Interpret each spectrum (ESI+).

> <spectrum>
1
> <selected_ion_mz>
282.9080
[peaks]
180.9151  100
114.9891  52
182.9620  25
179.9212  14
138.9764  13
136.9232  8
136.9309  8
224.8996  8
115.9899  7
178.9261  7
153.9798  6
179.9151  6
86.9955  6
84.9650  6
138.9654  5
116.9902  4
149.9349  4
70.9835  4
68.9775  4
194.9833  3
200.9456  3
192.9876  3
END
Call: Reads as inorganic or metal-containing ion. Retention time: 0.4 min.

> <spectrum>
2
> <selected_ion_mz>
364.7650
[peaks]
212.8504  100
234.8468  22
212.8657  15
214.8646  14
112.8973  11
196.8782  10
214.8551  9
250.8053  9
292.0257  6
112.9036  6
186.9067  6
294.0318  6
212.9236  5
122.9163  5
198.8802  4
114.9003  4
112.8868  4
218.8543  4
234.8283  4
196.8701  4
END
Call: Reads as inorganic or metal-containing ion. Retention time: 0.4 min.

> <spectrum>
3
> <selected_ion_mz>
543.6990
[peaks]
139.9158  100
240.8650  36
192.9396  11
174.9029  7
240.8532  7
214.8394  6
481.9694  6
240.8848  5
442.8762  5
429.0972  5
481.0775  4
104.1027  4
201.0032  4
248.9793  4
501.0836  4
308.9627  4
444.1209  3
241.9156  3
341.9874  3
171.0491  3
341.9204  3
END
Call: Reads as inorganic or metal-containing ion. Retention time: 0.5 min.

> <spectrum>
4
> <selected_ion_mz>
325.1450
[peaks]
243.1020  100 C15H15O3+ (loss of C5H6O)
213.0826  22
126.0563  19
213.0929  16 C14H13O2+ (loss of C6H8O2)
183.0768  15
142.0519  15
110.0581  10
244.0945  9
137.0689  8
165.0628  8
98.0666  7
81.0322  7 C5H5O+
267.0768  7
195.0808  7 C14H11O+ (loss of C6H10O3)
138.0892  7
168.0659  6
82.0414  6
99.0432  6 C5H7O2+
147.0631  6
215.1070  5 C14H15O2+ (loss of C6H6O2)
167.0912  5
248.0933  5
END
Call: Tentative composition C20H21O4+. Retention time: 2.3 min.

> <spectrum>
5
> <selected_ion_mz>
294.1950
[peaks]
100.1114  100 C6H14N+ (loss of C13H10N2)
83.0853  32 C6H11+
100.1177  23
207.0375  17
120.0517  16
187.0899  12
278.1777  11
162.0985  10
55.0592  10
91.0591  10
231.0783  10
189.0307  8
192.0540  8
231.1572  8
136.0573  8
175.1314  8
189.0111  7
207.0811  7
139.0794  7
181.0777  7 C12H9N2+ (loss of C7H15N)
212.1001  6
259.1769  6
END
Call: Tentative composition C19H24N3+. Retention time: 2.3 min.
Ranked candidates for C19H23N3 [M+H]+: Dabequine, CCN(CC)CCNc1ccnc2cc3ccccc3cc12: 0.38 | none of these: 0.62

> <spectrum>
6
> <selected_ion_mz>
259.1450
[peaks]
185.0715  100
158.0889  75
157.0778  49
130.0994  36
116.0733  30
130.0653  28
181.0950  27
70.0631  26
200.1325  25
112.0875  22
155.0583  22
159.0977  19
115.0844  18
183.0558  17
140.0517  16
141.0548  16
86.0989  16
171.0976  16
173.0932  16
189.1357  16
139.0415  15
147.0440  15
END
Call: Tentative composition C15H19N2O2+. Some main peaks are unassigned, so the spectrum may be mixed. Retention time: 2.4 min.

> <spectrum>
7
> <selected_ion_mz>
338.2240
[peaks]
100.1133  100 C6H14N+
175.0046  51
193.0122  15
147.0442  14
83.0883  11
143.0358  11
239.0321  10
144.0379  9
101.1136  9
177.0215  9
100.0875  9 C4H10N3+
220.1496  8
254.1344  8
127.0552  7 C10H7+
95.0812  7
163.0906  7
233.1062  6
199.1159  6
115.0593  6
152.9105  6
194.0927  6
202.1128  5
END
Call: Likely formula C21H27N3O ([M+H]+, ion C21H28N3O+). Retention time: 2.7 min.
Ranked candidates for C21H27N3O [M+H]+: Metodesnitazene, CCN(CC)CCn1c(Cc2ccc(OC)cc2)nc2ccccc21: 0.50 | none of these: 0.50

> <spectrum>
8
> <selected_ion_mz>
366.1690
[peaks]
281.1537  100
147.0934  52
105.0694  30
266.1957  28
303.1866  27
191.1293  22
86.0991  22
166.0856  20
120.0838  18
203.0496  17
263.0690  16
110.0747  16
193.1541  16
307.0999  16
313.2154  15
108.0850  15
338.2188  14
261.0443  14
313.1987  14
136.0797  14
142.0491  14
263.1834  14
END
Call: Tentative composition C20H25NNaO4+. This ion alone may not settle the call. Some main peaks are unassigned, so the spectrum may be mixed. Retention time: 3.0 min.

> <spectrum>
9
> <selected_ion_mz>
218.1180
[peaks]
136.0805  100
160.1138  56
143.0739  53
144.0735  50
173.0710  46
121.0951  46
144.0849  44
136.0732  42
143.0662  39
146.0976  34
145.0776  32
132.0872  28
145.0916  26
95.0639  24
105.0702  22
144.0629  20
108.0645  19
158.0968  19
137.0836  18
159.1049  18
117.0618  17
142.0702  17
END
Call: Tentative composition C13H16NO2+. Some main peaks are unassigned, so the spectrum may be mixed. Retention time: 3.1 min.

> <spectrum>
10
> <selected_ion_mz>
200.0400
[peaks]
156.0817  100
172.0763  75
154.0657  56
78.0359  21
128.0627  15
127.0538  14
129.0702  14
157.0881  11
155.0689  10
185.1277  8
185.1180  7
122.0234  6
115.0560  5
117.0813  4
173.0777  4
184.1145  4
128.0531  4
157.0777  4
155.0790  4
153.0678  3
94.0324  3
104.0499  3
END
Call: Reads as calcium adduct ion (CaC5H12N4S+). Retention time: 4.6 min.

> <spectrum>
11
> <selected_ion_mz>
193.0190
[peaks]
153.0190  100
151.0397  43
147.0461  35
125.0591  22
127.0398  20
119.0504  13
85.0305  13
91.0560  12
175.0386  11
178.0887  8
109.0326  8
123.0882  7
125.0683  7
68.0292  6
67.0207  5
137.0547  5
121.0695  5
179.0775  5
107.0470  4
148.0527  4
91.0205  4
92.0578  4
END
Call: Reads as calcium adduct ion (CaC9H8NNa+). Retention time: 4.7 min.

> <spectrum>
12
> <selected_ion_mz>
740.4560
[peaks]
133.0867  100 C6H13O3+
723.4407  83 C32H67O17+ (loss of NH3)
740.4642  62 precursor
177.1128  51 C8H17O4+
89.0608  27 C4H9O2+
724.4416  22
221.1412  19
131.0713  11 C6H11O3+
265.1651  10 C12H25O6+
309.1984  6
397.2434  6 C18H37O9+
219.1283  5
679.3978  4
175.0971  4 C8H15O4+
87.0454  4
441.2608  3
309.1840  3
175.1049  3
486.3582  2
87.0385  2
113.0626  2
415.2513  2
END
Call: [M+NH4]+ of C32H66O17; best candidate, uncertain: HO-PEG16-OH, OCCOCCOCCOCCOCCOCCOCCOCCOCCOCCOCCOCCOCCOCCOCCOCCO. Class: Organooxygen compounds. Retention time: 4.9 min.
Ranked candidates for C32H66O17 [M+NH4]+: HO-PEG16-OH, OCCOCCOCCOCCOCCOCCOCCOCCOCCOCCOCCOCCOCCOCCOCCOCCO: 0.67 | none of these: 0.33

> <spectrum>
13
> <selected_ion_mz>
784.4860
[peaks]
133.0870  100 C6H13O3+
767.4667  98 C34H71O18+ (loss of NH3)
784.4905  81 precursor
177.1132  59 C8H17O4+
768.4705  36
89.0609  24 C4H9O2+
309.1909  11 C14H29O7+
221.1362  9 C10H21O5+
353.2175  7 C16H33O8+
175.0956  6 C8H15O4+
397.2492  6 C29H33O+
309.2073  6 C18H29O4+
265.1741  5
131.0679  4
441.2707  4
265.1629  4 C12H25O6+
131.0761  4
87.0463  4
178.1200  3
591.3776  3
763.9359  3
161.1192  3
END
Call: Likely formula C34H70O18 ([M+NH4]+, ion C34H74NO18+). Class: Organooxygen compounds. Retention time: 5.0 min.
Ranked candidates for C34H70O18 [M+NH4]+: HO-PEG17-OH, OCCOCCOCCOCCOCCOCCOCCOCCOCCOCCOCCOCCOCCOCCOCCOCCOCCO: 0.30 | none of these: 0.70

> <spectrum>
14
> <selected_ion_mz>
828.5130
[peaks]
828.5171  100 precursor
811.4916  75 C36H75O19+ (loss of NH3)
133.0854  45 C6H13O3+
812.4973  39
177.1163  35
177.1075  16
221.1372  15 C10H21O5+
265.1671  14
89.0599  12 C4H9O2+
219.1266  7
309.1840  7 C21H25O2+
441.2662  6
412.2733  6 C22H38NO6+
175.1005  6
263.1582  6
134.0956  6
398.2538  5 C21H36NO6+
131.0760  5
87.0418  5
353.2234  4 C27H29+
529.3230  4
309.1982  4
END
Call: Tentative composition C36H78NO19+. Retention time: 5.2 min.

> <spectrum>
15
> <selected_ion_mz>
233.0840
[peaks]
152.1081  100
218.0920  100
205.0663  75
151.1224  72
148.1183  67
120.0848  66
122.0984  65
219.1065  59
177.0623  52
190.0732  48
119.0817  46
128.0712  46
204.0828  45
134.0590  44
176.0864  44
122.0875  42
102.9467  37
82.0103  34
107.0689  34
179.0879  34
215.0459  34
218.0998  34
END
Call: Tentative composition C10H17O4S+. This scan alone may not settle the call. Retention time: 5.7 min.

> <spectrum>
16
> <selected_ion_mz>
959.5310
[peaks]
439.3582  100 C30H47O2+
457.3679  64 C30H49O3+
421.3475  19 C30H45O+
440.3598  17
813.4612  14 C42H69O15+ (loss of C6H10O4)
458.3688  13
615.3857  12 C36H55O8+
440.3732  8
422.3525  8
814.4643  8
633.4011  7
129.0554  6 C6H9O3+
597.3836  5
615.4012  5
163.0622  5
323.0968  5 C12H19O10+
616.3832  5
305.0865  4
458.3916  4
651.3961  3
651.4207  3
616.4088  3
END
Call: Tentative composition C48H79O19+. This scan alone may not settle the call. Retention time: 5.9 min.
Ranked candidates for C48H78O19 [M+H]+: CC1OC(OC2C(OC3C(OC4CCC5(C)C(CCC6(C)C5CC=C5C7CC(C)(CO)CC(O)C7(C)CCC56C)C4(C)CO)OC(C(=O)O)C(O)C3O)OC(CO)C(O)C2O)C(O)C(O)C1O: 0.16 | soyasaponin A3, CC1OC(OC2C(OC3C(OC4CCC5(C)C(CCC6(C)C5CC=C5C7CC(C)(C)C(O)C(O)C7(C)CCC56C)C4(C)CO)OC(C(=O)O)C(O)C3O)OC(CO)C(O)C2O)C(O)C(O)C1O: 0.05 | none of these: 0.79

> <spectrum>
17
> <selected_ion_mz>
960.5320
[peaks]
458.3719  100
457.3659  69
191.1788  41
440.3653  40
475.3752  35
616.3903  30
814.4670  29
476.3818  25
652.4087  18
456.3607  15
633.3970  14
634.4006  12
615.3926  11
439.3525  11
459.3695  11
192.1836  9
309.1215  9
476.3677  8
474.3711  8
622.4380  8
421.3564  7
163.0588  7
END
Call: Tentative composition C48H79O19+. What was isolated is the M+1 isotope of that ion. Retention time: 6.2 min.

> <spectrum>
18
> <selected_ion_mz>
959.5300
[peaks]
439.3570  100 C30H47O2+
440.3596  28
421.3450  26 C30H45O+
597.3764  17 C36H53O7+
615.3934  14
959.5420  7
457.3658  7 C30H49O3+
422.3492  6
233.1896  6 C16H25O+
245.1907  6 C17H25O+
616.3952  5
633.3926  5
597.3982  5 C33H57O9+
814.4819  5
598.3882  5
205.1584  4
633.4119  4
423.3637  4
381.3079  3
813.4739  3
813.4504  3
309.1192  2
END
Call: Tentative composition C48H79O19+. The call may need more than this one scan. Retention time: 6.5 min.

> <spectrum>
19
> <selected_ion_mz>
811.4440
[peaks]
441.3737  100 C30H49O2+
423.3607  85 C30H47O+
442.3776  23
424.3654  20
159.0294  12 C6H7O5+
141.0164  10
317.0541  9
599.3915  9 C36H55O7+
203.1791  8 C15H23+
177.0401  8 C6H9O6+
217.1952  7 C16H25+
600.4006  6
405.3591  6 C23H49O5+
141.0250  5
335.0624  4
405.3424  3
221.1900  3
233.1900  3
353.0699  3
207.1751  3
219.1743  3
205.1585  2
END
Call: Likely CC1(C)CC(O)C2(C)CCC3(C)C(=CCC4C5(C)CCC(OC6OC(C(=O)O)C(O)C(O)C6OC6OC(C(=O)O)C(O)C(O)C6O)C(C)(CO)C5CCC43C)C2C1 or a close isomer (C42H66O15, [M+H]+). Retention time: 7.0 min.
Ranked candidates for C42H66O15 [M+H]+: CC1(C)CC(O)C2(C)CCC3(C)C(=CCC4C5(C)CCC(OC6OC(C(=O)O)C(O)C(O)C6OC6OC(C(=O)O)C(O)C(O)C6O)C(C)(CO)C5CCC43C)C2C1: 0.10 | none of these: 0.90

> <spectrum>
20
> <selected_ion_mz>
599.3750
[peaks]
405.3529  100
203.1808  83
215.1809  58
423.3639  56
189.1721  46
229.1992  46 C14H29S+
581.3771  44
247.2078  43
175.1514  42 C10H23S+
135.1175  39 C10H15+
189.1593  32
406.3569  31
217.2013  30
119.0877  29 C6H15S+
149.1375  28
257.2288  27
95.0870  27 C7H11+
173.1346  27 C10H21S+
161.1322  26 C12H17+
201.1601  25
163.1466  25 C12H19+
159.1213  24 C9H19S+
END
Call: Tentative composition C36H55O5S+. Retention time: 7.1 min.

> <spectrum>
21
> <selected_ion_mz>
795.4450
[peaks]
439.3592  100 C30H47O2+
421.3462  62 C30H45O+
440.3614  32
795.4418  21
597.3819  21
441.3732  16 C30H49O2+
422.3483  10
615.3931  9
163.0640  8
423.3581  7 C30H47O+
598.3745  5
441.3871  5
381.3174  5 C27H41O+
177.0379  5 C6H9O6+
616.3897  4
141.0187  3
409.3689  3
616.4155  3
271.2018  2
439.3919  2
159.0257  2
581.3917  2
END
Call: Likely CC1(C)CC(=O)C2(C)CCC3(C)C(=CCC4C5(C)CCC(OC6OC(C(=O)O)C(O)C(O)C6OC6OC(CO)C(O)C(O)C6O)C(C)(CO)C5CCC43C)C2C1 or a close isomer (C42H66O14, [M+H]+). Retention time: 7.1 min.

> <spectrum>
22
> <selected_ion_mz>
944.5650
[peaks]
425.3760  100 C30H49O+
425.3914  44
426.3832  26
323.0979  20 C12H19O10+
407.3682  19 C30H47+
309.1183  18 C12H21O9+
147.0662  17 C6H11O4+
287.0807  12
339.0953  11
305.0859  11 C12H17O9+
163.0593  11 C6H11O5+
408.3804  8 C26H50NO2+
273.0980  8 C12H17O7+
129.0582  7
321.0824  6 C12H17O10+
309.1083  6
205.1988  5
163.0702  4
111.0445  4 C6H7O2+
85.0286  4
341.1059  4
275.2443  3
END
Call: Tentatively CC1OC(OC2C(OC3C(OC4CCC5(C)C(CCC6(C)C5CC=C5C7CC(C)(C)CC(O)C7(C)CCC56C)C4(C)C)OC(C(=O)O)C(O)C3O)OC(CO)C(O)C2O)C(O)C(O)C1O or a related isomer (C48H78O17, [M+NH4]+). Retention time: 7.5 min.
Ranked candidates for C48H78O17 [M+NH4]+: CC1OC(OC2C(OC3C(OC4CCC5(C)C(CCC6(C)C5CC=C5C7CC(C)(C)CC(O)C7(C)CCC56C)C4(C)C)OC(C(=O)O)C(O)C3O)OC(CO)C(O)C2O)C(O)C(O)C1O: 0.63 | CC1OC(OC2C(OC3C(OC4CCC5(C)C(CCC6(C)C5C=CC5C7CC(C)(C)CC(O)C7(C)CCC56C)C4(C)C)OC(C(=O)O)C(O)C3O)OC(CO)C(O)C2O)C(O)C(O)C1O: 0.05 | none of these: 0.32

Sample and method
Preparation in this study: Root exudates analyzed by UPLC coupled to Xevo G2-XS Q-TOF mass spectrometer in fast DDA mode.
Sample: run type: pooled QC
Project: CoverCrop RootExudates LCMS/MS DDA
